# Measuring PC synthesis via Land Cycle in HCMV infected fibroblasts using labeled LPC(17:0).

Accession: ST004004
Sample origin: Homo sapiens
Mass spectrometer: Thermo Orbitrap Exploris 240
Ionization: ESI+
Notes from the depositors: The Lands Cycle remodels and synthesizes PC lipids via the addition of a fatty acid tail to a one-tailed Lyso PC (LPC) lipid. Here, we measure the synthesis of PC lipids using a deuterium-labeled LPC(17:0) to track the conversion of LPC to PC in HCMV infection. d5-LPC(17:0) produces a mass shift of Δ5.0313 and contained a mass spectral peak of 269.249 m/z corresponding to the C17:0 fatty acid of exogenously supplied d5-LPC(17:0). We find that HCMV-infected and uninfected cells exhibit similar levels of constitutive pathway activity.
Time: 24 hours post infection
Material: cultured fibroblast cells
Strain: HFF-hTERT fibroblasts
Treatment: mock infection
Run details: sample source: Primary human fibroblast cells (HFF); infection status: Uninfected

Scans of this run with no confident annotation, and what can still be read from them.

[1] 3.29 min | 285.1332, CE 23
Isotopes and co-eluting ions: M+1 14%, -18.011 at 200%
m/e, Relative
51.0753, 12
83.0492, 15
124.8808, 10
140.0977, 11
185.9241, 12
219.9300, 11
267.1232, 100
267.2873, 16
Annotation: Tentative composition C14H21O6+.
Peak assignments: 83.0492 C5H7O+ | 267.1232 C14H19O5+ loss of H2O

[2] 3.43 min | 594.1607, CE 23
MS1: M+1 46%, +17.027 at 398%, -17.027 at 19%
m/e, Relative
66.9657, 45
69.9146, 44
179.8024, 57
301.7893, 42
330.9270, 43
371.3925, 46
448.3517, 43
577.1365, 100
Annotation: Tentative composition C30H28NO12+. This scan alone may not settle the call. Some main peaks are unassigned, so the spectrum may be mixed.

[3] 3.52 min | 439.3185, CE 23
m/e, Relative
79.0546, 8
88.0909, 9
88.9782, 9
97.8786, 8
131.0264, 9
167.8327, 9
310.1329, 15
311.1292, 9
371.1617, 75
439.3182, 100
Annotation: Tentative composition C27H44NaO3+. This ion alone may not settle the call. The spectrum may be mixed.

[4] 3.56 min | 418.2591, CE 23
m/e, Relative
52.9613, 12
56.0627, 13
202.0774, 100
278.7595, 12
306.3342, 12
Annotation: Ranked ion formulas (unconfirmed): C24H36NO5+ 0.30. The spectrum may be mixed.

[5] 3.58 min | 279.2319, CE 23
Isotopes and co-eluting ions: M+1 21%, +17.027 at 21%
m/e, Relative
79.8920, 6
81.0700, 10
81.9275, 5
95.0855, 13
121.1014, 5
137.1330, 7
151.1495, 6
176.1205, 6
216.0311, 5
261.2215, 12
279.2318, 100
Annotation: The ion is C18H31O2+.
Peak assignments: 81.0700 C6H9+ loss of C12H22O2 | 95.0855 C7H11+ loss of C11H20O2 | 121.1014 C9H13+ loss of C9H18O2 | 137.1330 C10H17+ loss of C8H14O2 | 261.2215 C18H29O+ loss of H2O | 279.2318 precursor

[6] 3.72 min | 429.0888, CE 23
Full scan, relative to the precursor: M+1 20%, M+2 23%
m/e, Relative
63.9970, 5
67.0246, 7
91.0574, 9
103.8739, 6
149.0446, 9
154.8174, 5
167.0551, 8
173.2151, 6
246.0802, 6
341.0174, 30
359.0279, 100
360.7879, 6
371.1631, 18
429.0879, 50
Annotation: Reads as siloxane background ion.

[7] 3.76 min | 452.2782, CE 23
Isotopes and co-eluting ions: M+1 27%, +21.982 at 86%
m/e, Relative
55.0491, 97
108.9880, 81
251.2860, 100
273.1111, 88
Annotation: Tentative composition C21H43NO7P+. This scan alone may not settle the call.

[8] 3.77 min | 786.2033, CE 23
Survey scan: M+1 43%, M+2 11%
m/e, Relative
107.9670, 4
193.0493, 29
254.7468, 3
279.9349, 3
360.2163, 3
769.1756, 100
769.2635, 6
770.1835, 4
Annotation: Likely O=C1OCCOC(=O)c2ccc(cc2)C(=O)OCCOC(=O)c2ccc(cc2)C(=O)OCCOC(=O)c2ccc(cc2)C(=O)OCCOC(=O)c2ccc1cc2 (C40H32O16, [M+NH4]+).
Ranked candidates for C40H32O16 [M+NH4]+: 0.71 O=C1OCCOC(=O)c2ccc(cc2)C(=O)OCCOC(=O)c2ccc(cc2)C(=O)OCCOC(=O)c2ccc(cc2)C(=O)OCCOC(=O)c2ccc1cc2 | 0.29 none of these
Peak assignments: 193.0493 C10H9O4+ | 769.1756 C40H33O16+ loss of NH3

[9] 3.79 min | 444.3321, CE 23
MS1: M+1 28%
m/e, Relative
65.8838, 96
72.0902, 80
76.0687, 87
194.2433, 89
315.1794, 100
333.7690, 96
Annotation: Tentative composition C24H46NO6+. This scan alone may not settle the call. Some main peaks are unassigned, so the spectrum may be mixed.

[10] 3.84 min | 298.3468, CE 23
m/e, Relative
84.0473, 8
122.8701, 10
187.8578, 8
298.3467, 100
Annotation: Tentative composition C20H44N+. The spectrum may be mixed.

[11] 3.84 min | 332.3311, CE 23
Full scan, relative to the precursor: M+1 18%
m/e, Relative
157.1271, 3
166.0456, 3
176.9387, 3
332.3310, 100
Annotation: Tentative composition C23H42N+.

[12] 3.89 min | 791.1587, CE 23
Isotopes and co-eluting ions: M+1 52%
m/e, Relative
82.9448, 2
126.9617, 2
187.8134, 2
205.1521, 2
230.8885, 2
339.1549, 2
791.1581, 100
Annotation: Tentative composition C40H32NaO16+. This ion alone may not settle the call.

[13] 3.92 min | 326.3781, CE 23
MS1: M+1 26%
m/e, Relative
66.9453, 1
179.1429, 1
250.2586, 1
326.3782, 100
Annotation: Tentative composition C22H48N+.

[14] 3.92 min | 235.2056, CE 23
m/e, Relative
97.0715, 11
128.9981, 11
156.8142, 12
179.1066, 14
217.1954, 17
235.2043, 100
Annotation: Tentative composition C16H27O+. The spectrum may be mixed.

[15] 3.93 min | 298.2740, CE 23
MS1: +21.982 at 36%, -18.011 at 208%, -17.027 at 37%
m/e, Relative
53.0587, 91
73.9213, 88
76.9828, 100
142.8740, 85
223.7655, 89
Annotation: Tentative composition C18H36NO2+.

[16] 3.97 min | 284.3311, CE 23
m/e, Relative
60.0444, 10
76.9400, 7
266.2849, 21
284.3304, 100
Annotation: Tentative composition C19H42N+. The spectrum may be mixed.

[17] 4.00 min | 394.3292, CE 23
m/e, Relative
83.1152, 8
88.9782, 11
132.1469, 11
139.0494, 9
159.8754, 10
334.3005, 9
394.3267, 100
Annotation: Tentative composition C22H45NNaO3+. This ion alone may not settle the call. The spectrum may be mixed.

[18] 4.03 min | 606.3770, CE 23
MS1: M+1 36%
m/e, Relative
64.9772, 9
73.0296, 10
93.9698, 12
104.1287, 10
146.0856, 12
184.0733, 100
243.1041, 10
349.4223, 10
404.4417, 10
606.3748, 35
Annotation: Tentative composition C30H57NO9P+. This scan alone may not settle the call.
Peak assignments: 184.0733 C5H15NO4P+ | 606.3748 precursor

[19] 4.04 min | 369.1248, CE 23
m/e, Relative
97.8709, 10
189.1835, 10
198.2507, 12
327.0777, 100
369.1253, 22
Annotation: Likely 2-Isopropylphenyl diphenyl phosphate, CC(C)c1ccccc1OP(=O)(Oc1ccccc1)Oc1ccccc1 or a close isomer (C21H21O4P, [M+H]+).
Ranked candidates for C21H21O4P [M+H]+: 0.40 2-Isopropylphenyl diphenyl phosphate, CC(C)c1ccccc1OP(=O)(Oc1ccccc1)Oc1ccccc1 | 0.60 none of these
Peak assignments: 327.0777 C18H16O4P+ loss of C3H6 | 369.1253 precursor

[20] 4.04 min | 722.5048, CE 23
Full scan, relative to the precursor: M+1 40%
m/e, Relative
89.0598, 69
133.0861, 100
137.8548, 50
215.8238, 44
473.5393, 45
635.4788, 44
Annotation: Tentative composition C37H72NO12+. This scan alone may not settle the call.

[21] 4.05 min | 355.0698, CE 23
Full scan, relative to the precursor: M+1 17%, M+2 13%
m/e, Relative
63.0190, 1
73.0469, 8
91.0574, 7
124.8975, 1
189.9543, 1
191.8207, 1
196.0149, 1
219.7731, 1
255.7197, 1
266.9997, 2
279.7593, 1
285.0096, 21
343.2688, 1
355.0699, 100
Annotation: Reads as siloxane background ion.

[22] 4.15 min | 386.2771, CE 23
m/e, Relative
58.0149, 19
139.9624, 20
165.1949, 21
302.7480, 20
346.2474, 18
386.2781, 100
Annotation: Tentative composition C25H37O3+. What was isolated is the M+1 isotope of that ion.

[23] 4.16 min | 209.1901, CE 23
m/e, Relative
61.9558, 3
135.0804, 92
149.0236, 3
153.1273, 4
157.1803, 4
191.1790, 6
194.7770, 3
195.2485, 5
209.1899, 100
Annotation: Tentative composition C14H25O+. This scan alone may not settle the call. The spectrum may be mixed.

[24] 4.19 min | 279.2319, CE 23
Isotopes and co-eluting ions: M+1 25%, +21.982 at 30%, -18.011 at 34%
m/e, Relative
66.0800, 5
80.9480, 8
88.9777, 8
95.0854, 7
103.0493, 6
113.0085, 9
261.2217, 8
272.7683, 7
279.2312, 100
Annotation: Tentative composition C18H31O2+.

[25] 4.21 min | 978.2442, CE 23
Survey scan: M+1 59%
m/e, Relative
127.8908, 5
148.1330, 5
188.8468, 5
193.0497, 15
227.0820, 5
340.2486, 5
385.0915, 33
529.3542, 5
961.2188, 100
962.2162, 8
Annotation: Likely O=C1OCCOC(=O)c2ccc(cc2)C(=O)OCCOC(=O)c2ccc(cc2)C(=O)OCCOC(=O)c2ccc(cc2)C(=O)OCCOC(=O)c2ccc(cc2)C(=O)OCCOC(=O)c2ccc1cc2 (C50H40O20, [M+NH4]+).
Ranked candidates for C50H40O20 [M+NH4]+: 0.79 O=C1OCCOC(=O)c2ccc(cc2)C(=O)OCCOC(=O)c2ccc(cc2)C(=O)OCCOC(=O)c2ccc(cc2)C(=O)OCCOC(=O)c2ccc(cc2)C(=O)OCCOC(=O)c2ccc1cc2 | 0.21 none of these
Peak assignments: 193.0497 C10H9O4+ | 385.0915 C20H17O8+ | 961.2188 C50H41O20+ loss of NH3 | 962.2162 C49H40NO20+ loss of CH4
